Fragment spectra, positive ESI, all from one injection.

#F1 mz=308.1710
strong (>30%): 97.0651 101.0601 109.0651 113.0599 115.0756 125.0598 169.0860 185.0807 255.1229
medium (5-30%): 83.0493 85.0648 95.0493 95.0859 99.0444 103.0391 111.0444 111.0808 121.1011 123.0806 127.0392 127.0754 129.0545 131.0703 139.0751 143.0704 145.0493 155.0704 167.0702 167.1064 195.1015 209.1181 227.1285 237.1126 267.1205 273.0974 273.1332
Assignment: Tentative composition C13H26NO7+. Confidence 0.75. Observed at 3.3 min.
Fragment ions: 273.1332: C13H21O6+ (H2O + NH3 lost); 255.1229: C13H19O5+ (2 H2O + NH3 lost); 237.1126: C13H17O4+ (H9NO3 lost); 227.1285: C12H19O4+ (CH7NO3 lost); 209.1181: C12H17O3+ (CH9NO4 lost); 195.1015: C11H15O3+; 169.0860: C9H13O3+; 167.1064: C10H15O2+; 167.0702: C9H11O3+; 155.0704: C8H11O3+; 145.0493: C6H9O4+; 143.0704: C7H11O3+; 139.0751: C8H11O2+; 131.0703: C6H11O3+; 129.0545: C6H9O3+; 127.0754: C7H11O2+; 127.0392: C6H7O3+; 125.0598: C7H9O2+; 123.0806: C8H11O+; 121.1011: C9H13+; 115.0756: C6H11O2+; 113.0599: C6H9O2+; 111.0808: C7H11O+; 111.0444: C6H7O2+; 109.0651: C7H9O+; 103.0391: C4H7O3+; 101.0601: C5H9O2+; 99.0444: C5H7O2+; 97.0651: C6H9O+; 95.0859: C7H11+; 95.0493: C6H7O+; 85.0648: C5H9O+; 83.0493: C5H7O+

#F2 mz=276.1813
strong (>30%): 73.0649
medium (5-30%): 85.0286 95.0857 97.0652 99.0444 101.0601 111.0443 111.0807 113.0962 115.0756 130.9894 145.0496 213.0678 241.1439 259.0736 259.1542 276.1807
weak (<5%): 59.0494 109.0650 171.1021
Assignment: C13H26NO5+; most likely C13H22O5 as [M+NH4]+. No structure assigned. Confidence 0.87. Observed at 5.1 min.
Fragment ions: 276.1807: precursor; 259.1542: C13H23O5+ (NH3 lost); 241.1439: C13H21O4+ (H2O + NH3 lost); 171.1021: C9H15O3+; 145.0496: C6H9O4+; 115.0756: C6H11O2+; 113.0962: C7H13O+; 111.0807: C7H11O+; 111.0443: C6H7O2+; 109.0650: C7H9O+; 101.0601: C5H9O2+; 99.0444: C5H7O2+; 97.0652: C6H9O+; 95.0857: C7H11+; 85.0286: C4H5O2+; 73.0649: C4H9O+; 59.0494: C3H7O+

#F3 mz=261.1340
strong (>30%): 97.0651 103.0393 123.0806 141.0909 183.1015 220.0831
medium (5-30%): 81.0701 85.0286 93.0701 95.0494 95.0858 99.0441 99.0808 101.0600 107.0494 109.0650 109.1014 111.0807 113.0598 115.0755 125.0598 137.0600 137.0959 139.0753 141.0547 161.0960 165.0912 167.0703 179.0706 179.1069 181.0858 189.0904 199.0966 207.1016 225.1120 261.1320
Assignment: Tentative composition C12H21O6+. Confidence 0.72. Observed at 3.1 min.
Fragment ions: 261.1320: precursor; 225.1120: C12H17O4+ (2 H2O lost); 207.1016: C12H15O3+ (3 H2O lost); 199.0966: C10H15O4+ (C2H6O2 lost); 189.0904: C12H13O2+ (H8O4 lost); 183.1015: C10H15O3+ (C2H6O3 lost); 181.0858: C10H13O3+ (C2H8O3 lost); 179.1069: C11H15O2+ (CH6O4 lost); 179.0706: C10H11O3+ (C2H10O3 lost); 167.0703: C9H11O3+ (C3H10O3 lost); 165.0912: C10H13O2+ (C2H8O4 lost); 161.0960: C11H13O+; 141.0909: C8H13O2+; 141.0547: C7H9O3+; 139.0753: C8H11O2+; 137.0959: C9H13O+; 137.0600: C8H9O2+; 125.0598: C7H9O2+; 123.0806: C8H11O+; 115.0755: C6H11O2+; 113.0598: C6H9O2+; 111.0807: C7H11O+; 109.1014: C8H13+; 109.0650: C7H9O+; 107.0494: C7H7O+; 103.0393: C4H7O3+; 101.0600: C5H9O2+; 99.0808: C6H11O+; 99.0441: C5H7O2+; 97.0651: C6H9O+; 95.0858: C7H11+; 95.0494: C6H7O+; 93.0701: C7H9+; 85.0286: C4H5O2+; 81.0701: C6H9+

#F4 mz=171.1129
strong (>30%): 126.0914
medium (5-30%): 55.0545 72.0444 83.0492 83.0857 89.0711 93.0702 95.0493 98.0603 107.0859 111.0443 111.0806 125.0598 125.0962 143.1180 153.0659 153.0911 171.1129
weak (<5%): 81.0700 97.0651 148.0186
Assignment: Tentative composition C8H15N2O2+. Possibly formed in the source. Confidence 0.71. Observed at 2.6 min.
Fragment ions: 171.1129: precursor; 143.1180: C7H15N2O+ (CO lost); 126.0914: C7H12NO+ (CH3NO lost); 125.0598: C7H9O2+ (CH6N2 lost); 111.0806: C7H11O+ (CH4N2O lost); 111.0443: C6H7O2+ (C2H8N2 lost); 98.0603: C5H8NO+ (C3H7NO lost); 97.0651: C6H9O+ (C2H6N2O lost); 95.0493: C6H7O+ (C2H8N2O lost); 93.0702: C7H9+ (CH6N2O2 lost); 89.0711: C3H9N2O+ (C5H6O lost); 83.0857: C6H11+ (C2H4N2O2 lost); 83.0492: C5H7O+ (C3H8N2O lost); 81.0700: C6H9+ (C2H6N2O2 lost); 72.0444: C3H6NO+ (C5H9NO lost); 55.0545: C4H7+

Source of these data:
Study organism: Cyanobacteria
Instrument: Q Exactive
Study design: Non-targeted LC-MS/MS of dissolved organic matter (DOM) extracted with PPL solid phase from cyanobacteria samples.
Preparation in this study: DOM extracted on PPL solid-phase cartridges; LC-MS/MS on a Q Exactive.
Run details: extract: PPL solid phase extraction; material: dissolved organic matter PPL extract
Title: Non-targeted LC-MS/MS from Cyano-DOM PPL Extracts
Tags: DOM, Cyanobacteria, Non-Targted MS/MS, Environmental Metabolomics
